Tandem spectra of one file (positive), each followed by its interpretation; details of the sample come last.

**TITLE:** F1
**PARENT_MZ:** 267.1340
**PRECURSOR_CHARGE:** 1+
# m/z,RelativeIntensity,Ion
120.080,100,C8H10N+
166.086,18,C9H12NO2+
113.851,6,
110.046,5,
Likely formula C13H18N2O4 ([M+H]+, ion C13H19N2O4+). Retention time: 5.7 min.
Ranked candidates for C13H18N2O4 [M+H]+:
- NCC(O)CC(=O)NC(Cc1ccccc1)C(=O)O (in silico) 0.09
- 2-(2-hydroxypropylcarbamoylamino)-3-phenylpropanoic acid, CC(O)CNC(=O)NC(Cc1ccccc1)C(=O)O 0.07
- H-Thr-Phe-OH, CC(O)C(N)C(=O)NC(Cc1ccccc1)C(=O)O 0.07
- not listed 0.77

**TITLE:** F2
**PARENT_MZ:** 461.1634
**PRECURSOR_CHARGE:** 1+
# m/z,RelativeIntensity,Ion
461.163,100,C18H30NaO12+ precursor
329.122,13,C15H21O8+
310.962,5,
239.996,4,
Tentative composition C18H30NaO12+. This scan alone may not settle the call. Retention time: 5.7 min.

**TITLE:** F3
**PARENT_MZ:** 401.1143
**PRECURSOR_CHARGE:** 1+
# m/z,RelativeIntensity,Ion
303.137,100,C13H23N2O4S+
159.058,70,C6H11N2OS+
184.096,27,C9H14NO3+
201.069,24,C8H13N2O2S+
175.053,21,C6H11N2O2S+
142.086,15,C7H12NO2+
261.126,14,C11H21N2O3S+
147.044,13,C9H7O2+
174.058,10,C7H12NO2S+
132.048,7,C5H10NOS+
103.021,7,C4H7OS+
315.087,6,
243.117,6,
99.055,6,C4H7N2O+
124.074,5,
183.040,5,C7H7N2O4+
96.917,4,
99.928,4,
[M+H]+ of C13H25N2O8PS; best candidate, uncertain: S-acetylphosphopantotheine, CC(=O)SCCNC(=O)CCNC(=O)C(O)C(C)(C)COP(=O)(O)O. Retention time: 5.7 min.
Ranked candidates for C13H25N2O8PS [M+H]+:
- S-acetylphosphopantotheine, CC(=O)SCCNC(=O)CCNC(=O)C(O)C(C)(C)COP(=O)(O)O 0.69
- not listed 0.31

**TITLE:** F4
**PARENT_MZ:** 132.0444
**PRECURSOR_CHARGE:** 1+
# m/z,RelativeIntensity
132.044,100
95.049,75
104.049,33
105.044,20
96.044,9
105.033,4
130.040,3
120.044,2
Likely formula C8H5NO ([M+H]+, ion C8H6NO+). Retention time: 5.8 min.

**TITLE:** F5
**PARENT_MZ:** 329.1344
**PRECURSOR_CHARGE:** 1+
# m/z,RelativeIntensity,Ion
132.044,100,C8H6NO+
123.044,27,C7H7O2+
85.028,18,C4H5O2+
97.028,6,C5H5O2+
127.039,5,C6H7O3+
95.049,4,C6H7O+
145.049,2,
109.028,2,
[M+NH4]+ of C14H17NO7; a weak lead is Dhurrin, N#CC(OC1OC(CO)C(O)C(O)C1O)c1ccc(O)cc1 or something close to it. Retention time: 5.8 min.
Ranked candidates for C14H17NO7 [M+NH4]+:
- Dhurrin, N#CC(OC1OC(CO)C(O)C(O)C1O)c1ccc(O)cc1 0.69
- not listed 0.31

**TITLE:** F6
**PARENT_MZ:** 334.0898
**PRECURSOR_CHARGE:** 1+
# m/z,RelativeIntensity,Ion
145.026,100,C7H6NaO2+
185.042,36,C6H10NaO5+
123.043,13,C7H7O2+
172.115,10,
334.089,7,C14H17NNaO7+ precursor
279.084,4,C12H16NaO6+
322.952,4,
131.916,4,
[M+Na]+ of C14H17NO7; probably Dhurrin, N#CC(OC1OC(CO)C(O)C(O)C1O)c1ccc(O)cc1 or a near isomer. Retention time: 5.8 min.
Ranked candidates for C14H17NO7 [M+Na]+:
- Dhurrin, N#CC(OC1OC(CO)C(O)C(O)C1O)c1ccc(O)cc1 0.73
- p-Glucosyloxymandelonitrile, N#CC(O)c1ccc(OC2OC(CO)C(O)C(O)C2O)cc1 0.04
- not listed 0.23

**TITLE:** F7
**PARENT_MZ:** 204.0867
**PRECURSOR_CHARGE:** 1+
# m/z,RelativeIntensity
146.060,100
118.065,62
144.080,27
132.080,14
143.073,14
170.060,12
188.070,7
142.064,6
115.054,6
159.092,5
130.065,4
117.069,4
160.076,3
Tentative composition C8H14NO5+. This spectrum alone may not be enough to confirm it. Some main peaks are unassigned, so the spectrum may be mixed. Retention time: 5.8 min.

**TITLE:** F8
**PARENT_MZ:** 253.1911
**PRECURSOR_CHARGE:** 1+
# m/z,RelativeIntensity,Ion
180.102,100,C10H14NO2+
123.116,76,C9H15+
253.191,11,C14H25N2O2+ precursor
247.763,5,
Likely formula C14H24N2O2 ([M+H]+, ion C14H25N2O2+). Retention time: 5.9 min.

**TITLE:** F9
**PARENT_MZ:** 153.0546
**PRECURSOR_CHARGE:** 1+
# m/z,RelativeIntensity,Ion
111.044,100,C6H7O2+
110.036,13,C6H6O2+•
93.033,13,C6H5O+
125.059,5,C7H9O2+
[M+H]+ of C8H8O3; a weak lead is Vanillin, COc1cc(C=O)ccc1O or something close to it. Retention time: 5.9 min.
Ranked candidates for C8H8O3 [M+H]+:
- Vanillin, COc1cc(C=O)ccc1O 0.41
- 4-acetoxyphenol, CC(=O)Oc1ccc(O)cc1 0.05
- not listed 0.54

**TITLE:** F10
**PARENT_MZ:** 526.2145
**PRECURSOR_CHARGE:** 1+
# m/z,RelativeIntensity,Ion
220.119,100,C10H14N5O+
136.061,56,C5H6N5+
202.108,37,C10H12N5+
127.039,7,C6H7O3+
185.082,6,C10H9N4+
103.039,6,C4H7O3+
500.321,4,
397.915,4,
213.268,4,
Likely formula C22H31N5O10 ([M+H]+, ion C22H32N5O10+). Retention time: 6.0 min.

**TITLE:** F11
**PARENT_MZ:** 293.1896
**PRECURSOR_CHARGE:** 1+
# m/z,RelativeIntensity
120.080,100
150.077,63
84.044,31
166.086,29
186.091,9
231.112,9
Fragments with one fitting formula: 84.044 C4H6NO+. Often a marker: 84.044 (glutamate or glutamine fragment); isomers are possible. Retention time: 6.0 min.

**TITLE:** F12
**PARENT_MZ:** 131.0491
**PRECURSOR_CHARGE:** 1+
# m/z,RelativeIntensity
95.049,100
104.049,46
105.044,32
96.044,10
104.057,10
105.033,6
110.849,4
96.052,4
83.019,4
The ion is C9H7O+. This ion alone may not settle the call. Retention time: 6.0 min.

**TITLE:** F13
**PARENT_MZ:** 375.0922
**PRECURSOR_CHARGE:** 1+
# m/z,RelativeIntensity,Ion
127.039,100,C6H7O3+
289.089,15,
109.986,6,
250.183,5,
130.986,5,
118.916,5,
145.175,4,
Likely formula C15H18O11 ([M+H]+, ion C15H19O11+). This scan alone may not settle the call. Retention time: 6.1 min.
Ranked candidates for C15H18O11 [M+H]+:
- Cc1occc(=O)c1OC1OC(COC(=O)CC(=O)O)C(O)C(O)C1O (in silico) 0.18
- not listed 0.82

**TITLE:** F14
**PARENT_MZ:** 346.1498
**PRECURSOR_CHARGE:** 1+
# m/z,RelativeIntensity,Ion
107.049,100,C7H7O+
85.028,97,C4H5O2+
127.038,42,C6H7O3+
97.028,33,C5H5O2+
145.049,27,C6H9O4+
173.060,16,C11H9O2+
109.028,12,C6H5O2+
149.059,7,C9H9O2+
215.070,6,C13H11O3+
82.096,6,
81.034,6,C5H5O+
164.964,6,
271.135,6,
159.083,6,
145.061,5,
244.887,5,
[M+NH4]+ of C15H20O8; a weak lead is O=C(O)CCc1ccc(OC2OC(CO)C(O)C(O)C2O)cc1 or something close to it. Retention time: 6.2 min.
Ranked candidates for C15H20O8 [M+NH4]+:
- O=C(O)CCc1ccc(OC2OC(CO)C(O)C(O)C2O)cc1 0.57
- COC(=O)Cc1ccc(OC2OC(CO)C(O)C(O)C2O)cc1 0.11
- Dihydromelilotoside, O=C(O)CCc1ccccc1OC1OC(CO)C(O)C(O)C1O 0.04
- not listed 0.28

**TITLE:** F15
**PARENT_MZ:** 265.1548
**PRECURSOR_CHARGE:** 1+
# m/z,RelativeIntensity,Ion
120.080,100,C8H10N+
177.054,39,C10H9O3+
173.514,27,
145.028,26,C9H5O2+
138.575,5,
84.397,5,
[M+H]+ of C14H20N2O3; a weak lead is Phenylalanylvaline, CC(C)C(NC(=O)C(N)Cc1ccccc1)C(=O)O or something close to it. Likely class: Carboxylic acids and derivatives. Retention time: 6.3 min.
Ranked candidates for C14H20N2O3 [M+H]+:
- Phenylalanylvaline, CC(C)C(NC(=O)C(N)Cc1ccccc1)C(=O)O 0.51
- not listed 0.49

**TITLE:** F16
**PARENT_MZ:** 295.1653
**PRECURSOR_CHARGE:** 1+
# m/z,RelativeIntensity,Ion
136.075,100,C8H10NO+
119.049,15,C8H7O+
86.096,6,C5H12N+
81.001,6,
[M+H]+ of C15H22N2O4; probably H-Tyr-Ile-OH, CCC(C)C(NC(=O)C(N)Cc1ccc(O)cc1)C(=O)O or a near isomer. Retention time: 6.3 min.

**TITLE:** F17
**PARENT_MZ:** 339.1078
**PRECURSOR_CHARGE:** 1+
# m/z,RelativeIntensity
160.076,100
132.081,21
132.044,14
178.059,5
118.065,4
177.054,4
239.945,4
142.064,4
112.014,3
The ion is C16H19O8+. This scan alone may not settle the call. Some main peaks are unassigned, so the spectrum may be mixed. Retention time: 6.4 min.

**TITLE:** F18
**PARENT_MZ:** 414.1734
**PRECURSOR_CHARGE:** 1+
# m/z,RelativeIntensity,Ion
414.173,100,C17H29NNaO9+ precursor
252.120,41,C11H19NNaO4+
343.136,7,C14H24NaO8+
234.110,4,C11H17NNaO3+
342.153,4,
324.141,4,C14H23NNaO6+
294.129,3,C13H21NNaO5+
194.915,3,
Likely formula C17H29NO9 ([M+Na]+, ion C17H29NNaO9+). Retention time: 6.5 min.

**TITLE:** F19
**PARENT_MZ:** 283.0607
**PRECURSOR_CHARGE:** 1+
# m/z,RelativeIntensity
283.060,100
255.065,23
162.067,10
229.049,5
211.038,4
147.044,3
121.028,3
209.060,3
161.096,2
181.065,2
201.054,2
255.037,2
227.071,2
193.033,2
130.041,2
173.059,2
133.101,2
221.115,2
Reads as calcium adduct ion (CaC13H16O3Na+). Retention time: 6.6 min.

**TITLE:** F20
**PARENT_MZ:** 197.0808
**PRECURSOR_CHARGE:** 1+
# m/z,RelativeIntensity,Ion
151.039,100,C8H7O3+
151.051,16,
141.055,11,C7H9O3+
111.044,4,C6H7O2+
119.049,4,
95.049,3,
149.059,3,
151.076,3,
184.022,2,
[M+H]+ of C10H12O4; best candidate, uncertain: beta-Hydroxypropiovanillone, COc1cc(C(=O)CCO)ccc1O. Retention time: 6.6 min.
Ranked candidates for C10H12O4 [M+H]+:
- beta-Hydroxypropiovanillone, COc1cc(C(=O)CCO)ccc1O 0.68
- Ethyl vanillate, CCOC(=O)c1ccc(O)c(OC)c1 0.04
- not listed 0.28

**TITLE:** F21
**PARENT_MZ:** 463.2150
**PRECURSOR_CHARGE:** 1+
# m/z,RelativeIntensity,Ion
463.215,100,C19H36NaO11+ precursor
317.157,13,C13H26NaO7+
253.063,4,
299.199,4,
127.015,3,
Tentative composition C19H36NaO11+. Retention time: 6.7 min.

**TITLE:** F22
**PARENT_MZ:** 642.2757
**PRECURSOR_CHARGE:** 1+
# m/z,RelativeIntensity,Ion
209.081,100,C11H13O4+
177.054,49,C10H9O3+
181.086,46,C10H13O3+
149.059,40,C9H9O2+
153.091,18,C9H13O2+
121.064,9,C8H9O+
93.033,4,C6H5O+
299.144,4,
Likely formula C30H40O14 ([M+NH4]+, ion C30H44NO14+). Retention time: 6.9 min.

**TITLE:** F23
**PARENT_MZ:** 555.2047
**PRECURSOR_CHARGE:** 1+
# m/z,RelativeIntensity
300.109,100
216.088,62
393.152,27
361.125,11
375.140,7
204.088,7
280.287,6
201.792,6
Unknown. Retention time: 6.9 min.

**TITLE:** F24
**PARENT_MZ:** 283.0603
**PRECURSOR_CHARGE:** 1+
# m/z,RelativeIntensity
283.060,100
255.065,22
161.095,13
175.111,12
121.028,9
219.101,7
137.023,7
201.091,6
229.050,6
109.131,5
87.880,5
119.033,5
Tentative composition C16H11O5+. Retention time: 6.9 min.

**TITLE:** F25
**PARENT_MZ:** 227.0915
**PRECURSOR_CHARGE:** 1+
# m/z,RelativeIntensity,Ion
181.050,100,C9H9O4+
140.047,41,C7H8O3+•
171.065,20,C8H11O4+
95.049,5,C6H7O+
153.055,4,
123.044,3,
179.070,3,
155.070,3,
181.087,2,
110.036,2,
125.023,2,
[M+H]+ of C11H14O5; a weak lead is COc1cc(C(=O)CCO)cc(OC)c1O or something close to it. Retention time: 7.0 min.
Ranked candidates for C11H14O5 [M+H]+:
- COc1cc(C(=O)CCO)cc(OC)c1O 0.38
- 3-hydroxy-1-(3-hydroxy-4,5-dimethoxyphenyl)propan-1-one, COc1cc(C(=O)CCO)cc(O)c1OC 0.04
- not listed 0.58

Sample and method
Organism: Sorghum bicolor
Instrument: Orbitrap Fusion
Method: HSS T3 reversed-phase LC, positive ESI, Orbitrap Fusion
Material: root
Strain: accession PI29
Study: Sorghum Root Metabolomics
Keywords: Sorghum, root, plant
Repository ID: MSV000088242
